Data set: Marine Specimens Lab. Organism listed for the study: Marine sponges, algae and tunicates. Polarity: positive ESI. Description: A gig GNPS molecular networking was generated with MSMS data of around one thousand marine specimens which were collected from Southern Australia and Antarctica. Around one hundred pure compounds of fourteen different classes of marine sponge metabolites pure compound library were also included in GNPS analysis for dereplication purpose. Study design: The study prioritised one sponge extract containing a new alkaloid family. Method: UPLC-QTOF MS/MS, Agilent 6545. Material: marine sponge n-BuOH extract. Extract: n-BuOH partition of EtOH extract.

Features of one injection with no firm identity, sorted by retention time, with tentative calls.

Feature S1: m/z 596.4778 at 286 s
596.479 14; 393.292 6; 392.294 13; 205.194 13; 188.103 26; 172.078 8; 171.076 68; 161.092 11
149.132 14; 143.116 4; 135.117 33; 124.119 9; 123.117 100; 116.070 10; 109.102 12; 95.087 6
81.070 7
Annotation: Small ions: 135.117 C10H15+, 123.117 C9H15+, 116.070 C5H10NO2+, 109.102 C8H13+, 81.070 C6H9+. Ranked ion formulas (unconfirmed): C37H62N3O3+ (84% of fragment height). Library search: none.

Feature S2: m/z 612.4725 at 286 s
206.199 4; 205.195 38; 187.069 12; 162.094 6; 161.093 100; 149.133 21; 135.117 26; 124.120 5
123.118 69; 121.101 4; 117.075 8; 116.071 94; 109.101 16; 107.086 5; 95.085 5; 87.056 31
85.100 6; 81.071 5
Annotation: Small ions: 149.133 C11H17+, 135.117 C10H15+, 123.118 C9H15+, 116.071 C5H10NO2+, 109.101 C8H13+, 107.086 C8H11+, 87.056 C3H7N2O+, 85.100 C6H13+. No formula scored well. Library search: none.

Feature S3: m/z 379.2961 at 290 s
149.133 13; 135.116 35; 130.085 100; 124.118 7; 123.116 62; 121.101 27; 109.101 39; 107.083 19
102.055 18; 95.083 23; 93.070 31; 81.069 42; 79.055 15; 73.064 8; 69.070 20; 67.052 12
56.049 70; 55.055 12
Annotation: Tentative composition C22H39N2O3+.
Fragment ions: 149.133: C11H17+; 135.116: C10H15+; 130.085: C6H12NO2+; 123.116: C9H15+; 121.101: C9H13+; 109.101: C8H13+; 102.055: C4H8NO2+; 93.070: C7H9+; 81.069: C6H9+; 79.055: C6H7+; 73.064: C4H9O+; 69.070: C5H9+; 56.049: C3H6N+; 55.055: C4H7+

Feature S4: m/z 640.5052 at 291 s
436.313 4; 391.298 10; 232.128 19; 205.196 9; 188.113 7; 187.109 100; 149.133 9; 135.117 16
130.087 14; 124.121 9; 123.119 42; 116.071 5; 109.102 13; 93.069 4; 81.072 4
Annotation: Small ions: 149.133 C11H17+, 135.117 C10H15+, 130.087 C6H12NO2+, 116.071 C5H10NO2+, 109.102 C8H13+. No formula scored well. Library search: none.

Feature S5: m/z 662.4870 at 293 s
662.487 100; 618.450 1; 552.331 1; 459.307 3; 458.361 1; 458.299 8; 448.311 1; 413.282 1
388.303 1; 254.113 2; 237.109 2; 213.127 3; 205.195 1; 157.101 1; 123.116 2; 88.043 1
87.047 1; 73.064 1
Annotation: Small ions: 157.101 C12H13+. No formula scored well. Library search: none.

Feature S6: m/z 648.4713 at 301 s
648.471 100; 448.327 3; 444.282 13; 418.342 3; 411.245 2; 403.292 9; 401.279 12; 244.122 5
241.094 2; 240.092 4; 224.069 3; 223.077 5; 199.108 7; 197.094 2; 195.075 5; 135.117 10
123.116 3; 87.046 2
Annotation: Small ions: 135.117 C10H15+. No formula scored well. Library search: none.

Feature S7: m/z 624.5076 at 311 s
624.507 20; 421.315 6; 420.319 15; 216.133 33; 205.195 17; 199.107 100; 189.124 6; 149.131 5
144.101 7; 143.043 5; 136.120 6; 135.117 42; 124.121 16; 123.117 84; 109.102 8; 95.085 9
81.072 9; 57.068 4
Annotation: Small ions: 135.117 C10H15+, 123.117 C9H15+, 109.102 C8H13+. No formula scored well. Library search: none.

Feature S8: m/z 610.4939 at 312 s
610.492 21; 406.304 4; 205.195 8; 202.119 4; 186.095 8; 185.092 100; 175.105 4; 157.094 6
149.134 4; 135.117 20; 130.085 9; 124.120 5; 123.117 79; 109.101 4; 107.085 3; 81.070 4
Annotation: Small ions: 135.117 C10H15+, 123.117 C9H15+. No formula scored well. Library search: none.

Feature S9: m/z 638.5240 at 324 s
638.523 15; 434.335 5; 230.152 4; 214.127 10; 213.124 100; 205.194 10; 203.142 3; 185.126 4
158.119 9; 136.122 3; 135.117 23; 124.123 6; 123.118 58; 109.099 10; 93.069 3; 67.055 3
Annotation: C40H68N3O3+; most likely C40H67N3O3 as [M+H]+. No structure assigned.
Candidates for C40H67N3O3 [M+H]+, with the chance of each: C=C1CCCC2(C)CCC(C(C)C)C(NC(=O)CN(CC(=O)NC3C(C(C)C)CCC4(C)CCCC(=C)C34)CC(=O)C(C)(C)C)C12 (in silico) 0.14; not listed 0.86
Fragment ions: 638.523: C40H68N3O3+ precursor; 434.335: C25H44N3O3+; 213.124: C10H17N2O3+; 205.194: C15H25+; 135.117: C10H15+; 123.118: C9H15+
